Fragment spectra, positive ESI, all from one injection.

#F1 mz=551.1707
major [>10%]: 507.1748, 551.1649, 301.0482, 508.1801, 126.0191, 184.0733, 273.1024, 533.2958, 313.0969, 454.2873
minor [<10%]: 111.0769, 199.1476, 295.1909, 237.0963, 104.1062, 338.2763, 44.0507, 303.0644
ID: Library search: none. Formula: undetermined. Low-mass fragments fit 126.0191 C5H4NO3+, 104.1062 C5H14NO+.

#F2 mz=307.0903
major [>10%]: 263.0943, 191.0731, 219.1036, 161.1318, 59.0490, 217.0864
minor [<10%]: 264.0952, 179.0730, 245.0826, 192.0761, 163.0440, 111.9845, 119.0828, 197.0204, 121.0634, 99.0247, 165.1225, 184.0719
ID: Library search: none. Formula: undetermined. Low-mass fragments fit 59.0490 C3H7O+.

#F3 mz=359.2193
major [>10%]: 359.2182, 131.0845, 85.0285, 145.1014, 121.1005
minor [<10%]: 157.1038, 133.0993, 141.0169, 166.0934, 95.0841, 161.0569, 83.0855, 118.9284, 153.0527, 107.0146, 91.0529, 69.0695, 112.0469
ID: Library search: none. Formula: undetermined. Low-mass fragments fit 145.1014 C11H13+, 121.1005 C9H13+, 85.0285 C4H5O2+, 83.0855 C6H11+, 69.0695 C5H9+.

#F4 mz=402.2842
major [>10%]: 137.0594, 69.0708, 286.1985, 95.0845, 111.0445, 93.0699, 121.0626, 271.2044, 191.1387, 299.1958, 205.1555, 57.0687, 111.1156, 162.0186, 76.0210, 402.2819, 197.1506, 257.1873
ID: Ion formula probably C21H40NO6+.
Assigned peaks: 402.2819 = C21H40NO6+ (precursor) | 286.1985 = C15H28NO4+ (loss of C6H12O2) | 271.2044 = C19H27O+ (loss of C2H13NO5) | 257.1873 = C18H25O+ (loss of C3H15NO5) | 137.0594 = C8H9O2+ | 111.1156 = C8H15+ | 111.0445 = C6H7O2+ | 95.0845 = C7H11+ | 93.0699 = C7H9+ | 69.0708 = C5H9+ | 57.0687 = C4H9+

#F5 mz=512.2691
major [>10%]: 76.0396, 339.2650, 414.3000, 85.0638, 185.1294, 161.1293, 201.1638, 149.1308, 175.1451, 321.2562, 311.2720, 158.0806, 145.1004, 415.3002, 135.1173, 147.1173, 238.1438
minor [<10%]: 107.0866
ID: Ion formula probably C26H42NO7S+.
Assigned peaks: 414.3000 = C26H40NO3+ (loss of H2O4S) | 339.2650 = C24H35O+ (loss of C2H7NO6S) | 321.2562 = C24H33+ (loss of C2H9NO7S) | 311.2720 = C23H35+ | 238.1438 = C13H20NO3+ | 201.1638 = C15H21+ | 158.0806 = C7H12NO3+ | 147.1173 = C11H15+ | 145.1004 = C11H13+ | 135.1173 = C10H15+ | 107.0866 = C8H11+ | 85.0638 = C5H9O+ | 76.0396 = C2H6NO2+
Chance of each structure: CC(CCC(=O)NCC(=O)O)C1CCC2C3CC=C4CC(OS(=O)(=O)O)CCC4(C)C3CCC12C as [M+H]+ (26%) | CC(CCC(=O)NCC(=O)O)C1CCC2C3C(O)CC4CC(OS(=O)(=O)O)CCC4(C)C3CCC12C as [M+H-H2O]+ (5%) | something else (69%)

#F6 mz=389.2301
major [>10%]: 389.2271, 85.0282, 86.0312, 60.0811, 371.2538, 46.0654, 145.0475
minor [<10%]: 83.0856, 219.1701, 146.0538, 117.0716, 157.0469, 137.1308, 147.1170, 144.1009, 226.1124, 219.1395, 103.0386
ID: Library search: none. Formula: undetermined. Low-mass fragments fit 147.1170 C11H15+, 103.0386 C4H7O3+, 85.0282 C4H5O2+, 83.0856 C6H11+, 60.0811 C3H10N+, 46.0654 C2H8N+.

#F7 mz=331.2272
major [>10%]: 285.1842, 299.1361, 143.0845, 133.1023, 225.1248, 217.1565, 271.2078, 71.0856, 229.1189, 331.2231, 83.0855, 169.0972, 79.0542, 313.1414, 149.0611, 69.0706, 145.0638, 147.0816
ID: Ion C21H31O3+, likely [M+H]+ of C21H30O3; structure open.

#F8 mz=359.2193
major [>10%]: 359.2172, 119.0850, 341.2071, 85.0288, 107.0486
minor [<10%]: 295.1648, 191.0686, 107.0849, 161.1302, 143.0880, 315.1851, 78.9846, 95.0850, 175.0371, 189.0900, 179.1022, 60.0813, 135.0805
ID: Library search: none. Formula candidates: C17H31N2O6+ (76% of fragment height). Neutral losses: H2O to 341.2071. Low-mass fragments fit 119.0850 C9H11+, 107.0849 C8H11+, 95.0850 C7H11+, 85.0288 C4H5O2+, 60.0813 C3H10N+.

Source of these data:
Organism: Homo sapiens
Acquired on: 6545 Q-TOF LC/MS
Data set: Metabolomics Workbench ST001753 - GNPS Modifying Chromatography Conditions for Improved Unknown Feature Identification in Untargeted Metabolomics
